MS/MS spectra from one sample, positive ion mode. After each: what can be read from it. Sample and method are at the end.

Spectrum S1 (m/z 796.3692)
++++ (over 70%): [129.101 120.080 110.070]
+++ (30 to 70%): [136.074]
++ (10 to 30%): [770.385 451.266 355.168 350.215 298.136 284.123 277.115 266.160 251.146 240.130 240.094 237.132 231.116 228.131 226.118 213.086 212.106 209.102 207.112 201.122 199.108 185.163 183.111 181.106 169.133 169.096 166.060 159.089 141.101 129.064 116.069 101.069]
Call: By mass alone: 120.080 C8H10N+, 116.069 C5H10NO2+. Commonly read as 120.080 (phenylalanine immonium), though other structures fit. Retention time: 414 s.

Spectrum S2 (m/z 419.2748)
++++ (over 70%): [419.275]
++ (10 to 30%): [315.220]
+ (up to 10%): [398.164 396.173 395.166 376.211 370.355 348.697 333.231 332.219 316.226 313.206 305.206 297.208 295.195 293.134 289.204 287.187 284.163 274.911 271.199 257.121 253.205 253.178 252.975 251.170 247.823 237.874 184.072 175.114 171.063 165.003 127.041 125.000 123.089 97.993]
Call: Not annotated. Retention time: 575 s.

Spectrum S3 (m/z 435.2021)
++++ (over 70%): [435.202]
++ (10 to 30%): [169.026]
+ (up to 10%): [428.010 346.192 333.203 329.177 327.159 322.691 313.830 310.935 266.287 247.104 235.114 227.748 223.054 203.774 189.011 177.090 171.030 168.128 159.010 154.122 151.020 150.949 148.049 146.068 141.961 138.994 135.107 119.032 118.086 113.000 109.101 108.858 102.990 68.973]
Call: By mass alone: 118.086 C5H12NO2+, 109.101 C8H13+. Retention time: 619 s.

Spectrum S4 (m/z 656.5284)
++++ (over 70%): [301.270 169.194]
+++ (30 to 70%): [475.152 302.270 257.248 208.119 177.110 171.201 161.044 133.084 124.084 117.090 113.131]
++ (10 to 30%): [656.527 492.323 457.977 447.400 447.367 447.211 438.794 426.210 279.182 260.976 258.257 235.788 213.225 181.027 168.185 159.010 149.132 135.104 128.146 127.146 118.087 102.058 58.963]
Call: Best ion formula, uncertain: C34H74NO10+. Some main peaks are unassigned, so the spectrum may be mixed. Retention time: 661 s.

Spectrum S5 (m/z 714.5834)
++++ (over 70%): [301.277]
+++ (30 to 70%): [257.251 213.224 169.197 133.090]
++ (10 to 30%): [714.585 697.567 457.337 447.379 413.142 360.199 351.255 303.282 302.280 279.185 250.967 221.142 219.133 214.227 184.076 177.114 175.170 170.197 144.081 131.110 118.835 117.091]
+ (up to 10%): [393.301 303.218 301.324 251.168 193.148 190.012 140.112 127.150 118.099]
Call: By mass alone: 144.081 C10H10N+. Retention time: 682 s.

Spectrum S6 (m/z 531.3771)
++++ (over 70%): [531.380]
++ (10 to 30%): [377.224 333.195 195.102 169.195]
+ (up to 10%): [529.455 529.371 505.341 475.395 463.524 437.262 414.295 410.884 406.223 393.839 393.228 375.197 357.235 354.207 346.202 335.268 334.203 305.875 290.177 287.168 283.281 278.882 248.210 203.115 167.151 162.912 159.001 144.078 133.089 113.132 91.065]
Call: By mass alone: 169.195 C12H25+, 113.132 C8H17+. Retention time: 738 s.

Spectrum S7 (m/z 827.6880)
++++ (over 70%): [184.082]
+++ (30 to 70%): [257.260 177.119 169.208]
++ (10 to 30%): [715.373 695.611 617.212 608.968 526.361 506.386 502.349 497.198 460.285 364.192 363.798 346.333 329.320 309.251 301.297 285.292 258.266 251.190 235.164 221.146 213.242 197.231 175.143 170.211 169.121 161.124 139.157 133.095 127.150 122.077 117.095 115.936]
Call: Best ion formula, uncertain: C51H91N2O6+. Another ion of the same compound would help confirm this. Retention time: 741 s.

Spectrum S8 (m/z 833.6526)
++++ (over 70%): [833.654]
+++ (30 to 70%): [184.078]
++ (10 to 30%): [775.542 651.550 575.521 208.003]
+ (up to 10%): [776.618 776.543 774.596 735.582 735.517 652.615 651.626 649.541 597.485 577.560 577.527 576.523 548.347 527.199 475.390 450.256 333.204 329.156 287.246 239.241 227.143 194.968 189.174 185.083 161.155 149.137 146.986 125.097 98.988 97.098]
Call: Best ion formula, uncertain: C49H90N2O6P+. Retention time: 784 s.

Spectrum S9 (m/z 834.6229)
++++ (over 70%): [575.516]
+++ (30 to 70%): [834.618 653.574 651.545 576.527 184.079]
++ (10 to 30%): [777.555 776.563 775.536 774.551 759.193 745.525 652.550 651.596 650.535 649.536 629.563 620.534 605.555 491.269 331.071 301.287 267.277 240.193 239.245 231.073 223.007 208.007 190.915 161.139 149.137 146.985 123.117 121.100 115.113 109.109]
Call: By mass alone: 161.139 C6H17N4O+, 123.117 C9H15+. Retention time: 794 s.

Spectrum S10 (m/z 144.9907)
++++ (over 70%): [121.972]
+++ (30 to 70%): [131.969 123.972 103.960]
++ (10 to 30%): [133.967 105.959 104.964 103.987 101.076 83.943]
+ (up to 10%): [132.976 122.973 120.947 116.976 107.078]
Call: Likely inorganic or metal-containing ion. Retention time: 797 s.

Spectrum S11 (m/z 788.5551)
++++ (over 70%): [184.076 [C12H10NO+]]
+++ (30 to 70%): [603.546]
++ (10 to 30%): [605.559 [C43H73O+ (C3H6NO6P lost)] 604.551 185.080]
+ (up to 10%): [786.621 786.395 785.575 785.509 773.488 772.653 607.726 606.571 603.349 602.549 [C39H72NO3+ (C7H7O4P lost)] 601.527 505.497 443.165 419.264 341.349 284.817 263.246 216.932 184.138 163.146 149.143 137.138 136.129 129.075 123.117 121.100 111.121 109.101 [C8H13+]]
Call: Best ion formula, uncertain: C46H79NO7P+. Another ion of the same compound would help confirm this. Retention time: 818 s.

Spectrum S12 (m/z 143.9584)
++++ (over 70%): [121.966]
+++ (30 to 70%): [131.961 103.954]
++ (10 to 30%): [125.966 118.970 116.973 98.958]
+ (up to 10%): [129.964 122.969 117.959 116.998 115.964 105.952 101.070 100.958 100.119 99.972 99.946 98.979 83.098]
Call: Likely inorganic or metal-containing ion. Retention time: 978 s.

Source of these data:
Organism: Homo sapiens
Instrument: maXis
Material: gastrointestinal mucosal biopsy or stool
Method: aqueous extract, maXis
Data set: Human dataset
Tags: Human, Gastrointestinal tract
Accession: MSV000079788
